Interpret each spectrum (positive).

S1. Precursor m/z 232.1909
70.0648 [3%] 88.0752 [71%] [C4H10NO+] 106.0858 [100%] [C4H12NO2+ (piece *N(CCO)CCO)] 127.1113 [4%] 171.1376 [59%] [C10H19O2+ loss of C2H7NO]
172.1410 [2%] 214.1797 [5%] [C12H24NO2+ loss of H2O] 232.1902 [34%] [C12H26NO3+ (precursor)]
Assignment: Likely N,N-bis(2-hydroxyethyl)octanamide, CCCCCCCC(=O)N(CCO)CCO (C12H25NO3, [M+H]+). (p = 0.78). tR 5.7 min.
Chance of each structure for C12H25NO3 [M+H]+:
N,N-bis(2-hydroxyethyl)octanamide, CCCCCCCC(=O)N(CCO)CCO, p=0.78
other, p=0.22

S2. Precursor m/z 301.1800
97.0643 [8%] [C6H9O+] 121.0643 [39%] [C8H9O+] 122.0676 [4%] 135.0800 [12%] [C9H11O+] 147.0800 [13%] [C10H11O+]
149.0956 [16%] [C10H13O+] 157.1006 [4%] [C12H13+] 161.0956 [4%] 163.1112 [4%] [C11H15O+] 173.0956 [15%] [C12H13O+]
187.1114 [9%] [C13H15O+] 201.1269 [6%] [C14H17O+] 238.2159 [12%] 239.1426 [5%] [C17H19O+ loss of C2H6O2] 256.2265 [100%]
257.2299 [13%] 265.1579 [19%] [C19H21O+ loss of 2 H2O] 266.1616 [5%] 283.1686 [62%] [C19H23O2+ loss of H2O] 283.2734 [9%]
284.1717 [19%] 301.1801 [38%] [C19H25O3+ (precursor)]
Assignment: Ion C19H25O3+, likely [M+H]+ of C19H24O3; structure open. (p = 0.95). tR 5.7 min.
Chance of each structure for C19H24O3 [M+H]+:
CC12C=CC(=O)C=C1CCC1C2C(O)CC2(C)C(=O)CCC12, p=0.19
Testolactone, CC12CCC3C(CCC4=CC(=O)C=CC43C)C1CCC(=O)O2, p=0.07
14-Hydroxyandrosta-1,4-diene-3,17-dione, CC12C=CC(=O)C=C1CCC1C2CCC2(C)C(=O)CCC12O, p=0.06
CC12C=CC(=O)C=C1CCC1C2CC(O)C2(C)C(=O)CCC12, p=0.03
other, p=0.65

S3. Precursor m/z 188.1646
57.0695 [10%] [C4H9+] 62.0597 [89%] [C2H8NO+] 109.1010 [11%] [C8H13+ loss of C2H9NO2] 127.1112 [34%] [C8H15O+ loss of C2H7NO] 128.1427 [9%] [C8H18N+ loss of C2H4O2]
139.0537 [5%] 140.0615 [33%] 142.1587 [26%] [C9H20N+ loss of CH2O2] 145.0753 [11%] 146.0594 [9%]
160.0744 [12%] 163.0538 [7%] 164.0612 [5%] 168.0565 [100%] 170.0595 [4%]
170.1533 [17%] [C10H20NO+ loss of H2O] 171.1374 [61%] [C10H19O2+ loss of NH3] 174.0540 [10%] 184.0502 [4%] 188.1639 [66%] [C10H22NO2+ (precursor)]
Assignment: Composition C10H22NO2+; not identified further. Class: Organonitrogen compounds. (p = 1.00). tR 5.7 min.

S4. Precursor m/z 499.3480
57.0333 [51%] [C3H5O+] 59.0488 [79%] [C3H7O+] 75.0436 [70%] [C3H7O2+] 97.0641 [26%] [C6H9O+] 99.0796 [34%] [C6H11O+]
113.0589 [24%] [C6H9O2+] 115.0749 [100%] [C6H11O2+] 117.0899 [49%] [C6H13O2+] 133.0852 [98%] [C6H13O3+] 139.0497 [45%]
156.0760 [85%] 159.0615 [15%] 173.1164 [78%] [C9H17O3+] 191.1266 [21%] [C9H19O4+] 191.9077 [18%]
312.1928 [16%] 375.1855 [26%] 385.0033 [15%] 402.7769 [16%] 406.4387 [16%]
433.7648 [15%] 481.2319 [33%]
Assignment: Ion C24H51O10+, likely [M+H]+ of C24H50O10; structure open. (p = 0.85). tR 5.9 min.

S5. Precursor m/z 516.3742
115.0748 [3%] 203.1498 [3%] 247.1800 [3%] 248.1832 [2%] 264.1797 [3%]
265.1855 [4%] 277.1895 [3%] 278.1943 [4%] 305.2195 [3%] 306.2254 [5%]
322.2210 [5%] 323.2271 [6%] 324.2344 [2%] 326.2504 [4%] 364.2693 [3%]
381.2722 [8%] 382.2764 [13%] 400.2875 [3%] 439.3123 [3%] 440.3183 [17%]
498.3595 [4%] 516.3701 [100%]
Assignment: Composition C24H54NO10+; not identified further. A better scan would help confirm this. tR 5.9 min.

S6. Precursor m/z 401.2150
52.0359 [2%] 71.0795 [2%] 105.0942 [2%] 169.8913 [2%] 186.1284 [3%]
215.9626 [3%] 220.2418 [3%] 249.7600 [4%] 272.7133 [3%] 278.8346 [3%]
329.1919 [39%] [C15H30NaO6+ loss of C3H4O2] 342.2474 [3%] 384.4307 [4%] 401.2121 [100%] [C18H34NaO8+ (precursor)]
Assignment: Ion C18H34NaO8+, likely [M+Na]+ of C18H34O8; structure open. A better scan would help confirm this. (p = 0.79). tR 6.0 min.

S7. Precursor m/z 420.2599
89.0592 [60%] [C4H9O2+ (piece *CCOCCO)] 110.0704 [19%] 121.0646 [100%] [C8H9O+ (piece *CCOc1ccccc1)] 133.0854 [67%] [C6H13O3+ (piece *CCOCCOCCO)] 165.0904 [86%] [C10H13O2+ (piece *CCOCCOc1ccccc1)]
209.1165 [23%] [C12H17O3+ (piece *CCOCCOCCOc1ccccc1)] 295.1414 [23%] 402.2190 [19%] 407.9951 [28%]
Assignment: Likely OCCOCCOCCOCCOCCOCCOCCOc1ccccc1 (C20H34O8, [M+NH4]+). Class: Phenol ethers. (p = 0.74). tR 6.0 min.
Chance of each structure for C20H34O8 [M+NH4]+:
OCCOCCOCCOCCOCCOCCOCCOc1ccccc1, p=0.74
other, p=0.26

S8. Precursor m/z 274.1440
84.0804 [1%] 86.0960 [5%] [C5H12N+] 112.0753 [3%] [C6H10NO+] 123.0436 [3%] [C7H7O2+] 147.0437 [1%]
151.0989 [1%] 152.1066 [5%] [C9H14NO+] 161.0593 [2%] [C10H9O2+] 189.0542 [43%] [C11H9O3+ loss of C5H11N] 190.0576 [6%]
274.1432 [100%] [C16H20NO3+ (precursor)]
Assignment: Tentatively O=C(C=CC=Cc1ccc(O)c(O)c1)N1CCCCC1 (C16H19NO3, [M+H]+). Class: Piperidines. (p = 0.66). tR 6.0 min.
Chance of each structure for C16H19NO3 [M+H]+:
O=C(C=CC=Cc1ccc(O)c(O)c1)N1CCCCC1, p=0.66
other, p=0.34

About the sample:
Source given for the study: environmental samples
Mass spectrometer: LTQ Orbitrap Elite
Latitude and longitude as deposited: 32.55 N, 117.08 W
Material: seawater or river water
Extract: PPL solid-phase extraction
Setting: river water (Tijuana River)
Site: Tijuana River
Method: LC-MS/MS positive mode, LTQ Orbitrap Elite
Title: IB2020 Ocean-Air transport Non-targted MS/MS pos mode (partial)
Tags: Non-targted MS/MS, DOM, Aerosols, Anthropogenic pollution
